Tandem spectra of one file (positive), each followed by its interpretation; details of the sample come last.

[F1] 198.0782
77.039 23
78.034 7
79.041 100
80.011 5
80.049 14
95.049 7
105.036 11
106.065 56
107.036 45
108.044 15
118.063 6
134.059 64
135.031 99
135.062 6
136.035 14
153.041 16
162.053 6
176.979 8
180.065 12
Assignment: [M+H]+ of C9H11NO4; best candidate, uncertain: 2-hydroxy-5-(2-hydroxyethylamino)benzoic acid, O=C(O)c1cc(NCCO)ccc1O. Class: Benzene and substituted derivatives. RT = 0.6 min.
Ranked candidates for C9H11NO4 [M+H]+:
2-hydroxy-5-(2-hydroxyethylamino)benzoic acid, O=C(O)c1cc(NCCO)ccc1O: 0.67
none of these: 0.33
Peak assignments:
m/z 77.039 C6H5+
m/z 78.034 C5H4N+
m/z 80.011 C4H2NO+
m/z 80.049 C5H6N+
m/z 95.049 C6H7O+
m/z 106.065 C7H8N+ (loss of C2H4O4)
m/z 108.044 C6H6NO+ (loss of C3H6O3)
m/z 134.059 C8H8NO+ (loss of CH2O2 + H2O)
m/z 162.053 C9H8NO2+ (loss of 2 H2O)
m/z 180.065 C9H10NO3+ (loss of H2O)

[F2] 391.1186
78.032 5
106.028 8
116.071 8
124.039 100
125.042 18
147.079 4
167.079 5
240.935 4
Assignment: Tentatively O=C(OC1C(O)C(O)C(OC(=O)c2cccnc2)C(O)C1O)c1cccnc1 or a related isomer (C18H18N2O8, [M+H]+). Class: Pyridines and derivatives. RT = 2.5 min.
Ranked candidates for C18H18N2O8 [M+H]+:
O=C(OC1C(O)C(O)C(OC(=O)c2cccnc2)C(O)C1O)c1cccnc1: 0.22
O=C(OCC1OC(OC(=O)c2cccnc2)C(O)C(O)C1O)c1cccnc1 (in silico): 0.05
none of these: 0.73
Peak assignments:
m/z 78.032 C5H4N+
m/z 106.028 C6H4NO+
m/z 116.071 C5H10NO2+
m/z 124.039 C6H6NO2+
m/z 147.079 C10H11O+

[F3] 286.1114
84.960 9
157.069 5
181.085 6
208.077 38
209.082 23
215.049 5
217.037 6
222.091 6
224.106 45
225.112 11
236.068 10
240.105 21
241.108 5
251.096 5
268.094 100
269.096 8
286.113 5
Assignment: Likely calcium adduct ion: CaC15H20NO2+. RT = 2.8 min

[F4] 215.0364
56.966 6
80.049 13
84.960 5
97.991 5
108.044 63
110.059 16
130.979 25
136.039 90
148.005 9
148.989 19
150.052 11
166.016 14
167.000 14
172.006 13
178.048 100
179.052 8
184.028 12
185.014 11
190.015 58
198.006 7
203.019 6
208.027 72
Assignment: Likely calcium adduct ion: CaC8H14NOCl+. RT = 3.0 min

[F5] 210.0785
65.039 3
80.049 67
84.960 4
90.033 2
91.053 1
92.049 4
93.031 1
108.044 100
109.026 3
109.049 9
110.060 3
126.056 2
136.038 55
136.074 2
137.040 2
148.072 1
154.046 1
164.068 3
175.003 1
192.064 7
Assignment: [M+H]+ of C10H11NO4; best candidate, uncertain: 2-hydroxy-5-(propanoylamino)benzoic acid, CCC(=O)Nc1ccc(O)c(C(=O)O)c1. Class: Benzene and substituted derivatives. RT = 3.4 min.
Ranked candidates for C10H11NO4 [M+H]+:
2-hydroxy-5-(propanoylamino)benzoic acid, CCC(=O)Nc1ccc(O)c(C(=O)O)c1: 0.62
none of these: 0.38
Peak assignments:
m/z 80.049 C5H6N+
m/z 92.049 C6H6N+
m/z 108.044 C6H6NO+
m/z 136.038 C7H6NO2+ (loss of C3H6O2)
m/z 192.064 C10H10NO3+ (loss of H2O)

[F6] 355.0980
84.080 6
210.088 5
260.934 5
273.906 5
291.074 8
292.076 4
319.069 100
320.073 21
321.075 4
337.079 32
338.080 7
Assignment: Ion formula probably C18H15N2O6+. RT = 3.5 min.
Peak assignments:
m/z 291.074 C17H11N2O3+ (loss of CH2O2 + H2O)
m/z 319.069 C18H11N2O4+ (loss of 2 H2O)
m/z 337.079 C18H13N2O5+ (loss of H2O)

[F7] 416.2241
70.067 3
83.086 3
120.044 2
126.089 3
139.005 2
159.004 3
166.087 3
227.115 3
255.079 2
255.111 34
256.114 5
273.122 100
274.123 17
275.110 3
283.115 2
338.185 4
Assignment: Ion formula probably C22H30N3O5+. RT = 3.7 min.
Peak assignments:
m/z 255.111 C15H15N2O2+
m/z 273.122 C15H17N2O3+

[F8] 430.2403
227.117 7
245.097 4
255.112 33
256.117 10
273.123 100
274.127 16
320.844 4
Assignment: C23H32N3O5+; most likely C23H31N3O5 as [M+H]+. No structure assigned. RT = 3.7 min.
Peak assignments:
m/z 227.117 C14H15N2O+
m/z 255.112 C15H15N2O2+
m/z 273.123 C15H17N2O3+

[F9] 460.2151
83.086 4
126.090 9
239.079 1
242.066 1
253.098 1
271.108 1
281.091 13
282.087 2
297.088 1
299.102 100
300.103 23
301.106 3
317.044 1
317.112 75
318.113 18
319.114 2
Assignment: Ion formula probably C23H30N3O7+. RT = 3.8 min.
Peak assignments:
m/z 83.086 C6H11+
m/z 126.090 C7H12NO+
m/z 281.091 C16H13N2O3+
m/z 299.102 C16H15N2O4+
m/z 317.112 C16H17N2O5+

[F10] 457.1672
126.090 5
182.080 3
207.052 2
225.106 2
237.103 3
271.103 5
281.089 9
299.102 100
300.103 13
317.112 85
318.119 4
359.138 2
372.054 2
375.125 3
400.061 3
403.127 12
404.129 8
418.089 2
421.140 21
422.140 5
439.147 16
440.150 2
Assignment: Ion formula probably C23H25N2O8+. RT = 3.8 min.
Peak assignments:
m/z 126.090 C7H12NO+
m/z 299.102 C16H15N2O4+
m/z 317.112 C16H17N2O5+
m/z 403.127 C23H19N2O5+ (loss of 3 H2O)
m/z 404.129 C20H22NO8+ (loss of C3H3N)
m/z 421.140 C23H21N2O6+ (loss of 2 H2O)
m/z 439.147 C23H23N2O7+ (loss of H2O)

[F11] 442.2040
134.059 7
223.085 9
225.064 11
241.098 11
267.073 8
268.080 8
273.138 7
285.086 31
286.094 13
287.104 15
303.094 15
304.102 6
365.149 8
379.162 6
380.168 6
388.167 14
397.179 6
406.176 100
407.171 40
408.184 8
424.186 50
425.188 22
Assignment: C23H28N3O6+; most likely C23H27N3O6 as [M+H]+. No structure assigned. RT = 4.0 min.
Peak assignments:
m/z 134.059 C8H8NO+
m/z 223.085 C14H11N2O+
m/z 225.064 C13H9N2O2+
m/z 268.080 C12H14NO6+
m/z 273.138 C19H17N2+
m/z 285.086 C15H13N2O4+
m/z 303.094 C15H15N2O5+
m/z 365.149 C21H21N2O4+ (loss of C2H7NO2)
m/z 379.162 C22H23N2O4+ (loss of CH5NO2)
m/z 388.167 C23H22N3O3+ (loss of 3 H2O)
m/z 397.179 C22H25N2O5+ (loss of CH3NO)
m/z 406.176 C23H24N3O4+ (loss of 2 H2O)
m/z 424.186 C23H26N3O5+ (loss of H2O)

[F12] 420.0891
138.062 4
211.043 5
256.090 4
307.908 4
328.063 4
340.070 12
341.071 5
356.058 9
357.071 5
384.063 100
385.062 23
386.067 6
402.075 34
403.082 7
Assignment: C21H14N3O7+; most likely C21H13N3O7 as [M+H]+. No structure assigned. RT = 4.0 min.
Peak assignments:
m/z 402.075 C21H12N3O6+ (loss of H2O)

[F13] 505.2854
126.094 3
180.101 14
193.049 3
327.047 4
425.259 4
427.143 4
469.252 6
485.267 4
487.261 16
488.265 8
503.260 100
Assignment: Ion formula probably C26H42NaO8+. RT = 4.4 min

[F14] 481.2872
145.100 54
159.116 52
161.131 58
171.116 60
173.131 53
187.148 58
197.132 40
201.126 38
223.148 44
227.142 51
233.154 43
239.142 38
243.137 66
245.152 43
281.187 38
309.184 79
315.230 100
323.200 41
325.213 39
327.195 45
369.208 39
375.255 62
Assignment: Ion formula probably C26H41O8+. RT = 4.5 min.
Peak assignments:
m/z 145.100 C11H13+
m/z 159.116 C12H15+
m/z 161.131 C12H17+
m/z 171.116 C13H15+
m/z 173.131 C13H17+
m/z 187.148 C14H19+
m/z 197.132 C15H17+
m/z 201.126 C14H17O+
m/z 223.148 C17H19+
m/z 227.142 C16H19O+
m/z 233.154 C15H21O2+
m/z 239.142 C17H19O+
m/z 243.137 C16H19O2+
m/z 245.152 C16H21O2+
m/z 315.230 C21H31O2+
m/z 369.208 C23H29O4+
m/z 375.255 C23H35O4+

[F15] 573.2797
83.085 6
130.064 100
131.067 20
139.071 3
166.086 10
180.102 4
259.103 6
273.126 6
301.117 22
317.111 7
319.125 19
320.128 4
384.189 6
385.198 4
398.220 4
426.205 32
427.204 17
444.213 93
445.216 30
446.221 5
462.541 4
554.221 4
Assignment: Ion formula probably C32H37N4O6+. RT = 4.5 min.
Peak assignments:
m/z 83.085 C6H11+
m/z 130.064 C9H8N+
m/z 166.086 C9H12NO2+
m/z 259.103 C9H15N4O5+
m/z 317.111 C16H17N2O5+
m/z 384.189 C21H26N3O4+

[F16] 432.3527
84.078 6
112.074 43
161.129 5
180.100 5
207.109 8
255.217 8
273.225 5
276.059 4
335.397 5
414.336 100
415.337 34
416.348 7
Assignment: Tentatively CC1CNC2C(C)C3C(CC4C5CCC6CC(O)CCC6(C)C5CCC43C)OC2(O)C1 or a related isomer (C27H45NO3, [M+H]+). RT = 4.8 min.
Ranked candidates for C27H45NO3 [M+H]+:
CC1CNC2C(C)C3C(CC4C5CCC6CC(O)CCC6(C)C5CCC43C)OC2(O)C1: 0.35
CC1CNC2(CC1O)OC1CC3C4CCC5CC(O)CCC5(C)C4CCC3(C)C1C2C: 0.06
Peimine, CC1CCC2N(C1)CC1C3CC4C(CC(O)C5CC(O)CCC54C)C3CCC1C2(C)O: 0.03
none of these: 0.56
Peak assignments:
m/z 112.074 C6H10NO+
m/z 414.336 C27H44NO2+ (loss of H2O)

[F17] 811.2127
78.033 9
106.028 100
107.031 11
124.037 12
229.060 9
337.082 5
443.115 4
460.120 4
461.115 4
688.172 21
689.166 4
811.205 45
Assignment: [M+H]+ of C42H30N6O12, probably inositol hexanicotinate, O=C(OC1C(OC(=O)c2cccnc2)C(OC(=O)c2cccnc2)C(OC(=O)c2cccnc2)C(OC(=O)c2cccnc2)C1OC(=O)c1cccnc1)c1cccnc1. Class: Carboxylic acids and derivatives. RT = 4.9 min.
Ranked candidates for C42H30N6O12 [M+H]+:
inositol hexanicotinate, O=C(OC1C(OC(=O)c2cccnc2)C(OC(=O)c2cccnc2)C(OC(=O)c2cccnc2)C(OC(=O)c2cccnc2)C1OC(=O)c1cccnc1)c1cccnc1: 0.81
none of these: 0.19
Peak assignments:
m/z 78.033 C5H4N+
m/z 106.028 C6H4NO+
m/z 229.060 C12H9N2O3+
m/z 811.205 C42H31N6O12+ precursor

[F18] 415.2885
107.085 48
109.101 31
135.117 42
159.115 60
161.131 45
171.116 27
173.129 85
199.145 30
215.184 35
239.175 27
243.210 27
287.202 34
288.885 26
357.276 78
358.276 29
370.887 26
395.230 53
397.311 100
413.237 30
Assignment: Ion formula probably C26H39O4+. Possibly formed in the source. RT = 6.3 min

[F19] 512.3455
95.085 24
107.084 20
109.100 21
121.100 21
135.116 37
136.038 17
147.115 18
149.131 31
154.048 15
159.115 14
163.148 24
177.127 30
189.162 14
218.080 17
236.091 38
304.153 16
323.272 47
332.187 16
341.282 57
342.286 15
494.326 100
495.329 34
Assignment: Ion formula probably C25H46N5O6+. This spectrum alone may not be enough to confirm it. RT = 7.4 min.
Peak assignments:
m/z 95.085 C7H11+
m/z 107.084 C8H11+
m/z 109.100 C8H13+
m/z 121.100 C9H13+
m/z 135.116 C10H15+
m/z 136.038 C7H6NO2+
m/z 147.115 C6H15N2O2+
m/z 149.131 C11H17+
m/z 159.115 C12H15+
m/z 163.148 C12H19+
m/z 177.127 C12H17O+
m/z 189.162 C14H21+
m/z 218.080 C12H12NO3+
m/z 304.153 C12H22N3O6+

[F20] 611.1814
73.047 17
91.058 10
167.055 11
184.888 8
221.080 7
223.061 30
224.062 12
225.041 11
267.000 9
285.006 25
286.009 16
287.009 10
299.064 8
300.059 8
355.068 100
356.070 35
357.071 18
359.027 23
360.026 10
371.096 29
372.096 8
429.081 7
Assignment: Reads as siloxane background ion. RT = 9.5 min

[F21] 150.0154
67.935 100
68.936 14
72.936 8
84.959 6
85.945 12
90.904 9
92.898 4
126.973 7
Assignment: Reads as inorganic or metal-containing ion. RT = 13.5 min

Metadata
Source: Homo sapiens
Instrument: maXis
Clinical group: ulcerative colitis
Material: feces
Study: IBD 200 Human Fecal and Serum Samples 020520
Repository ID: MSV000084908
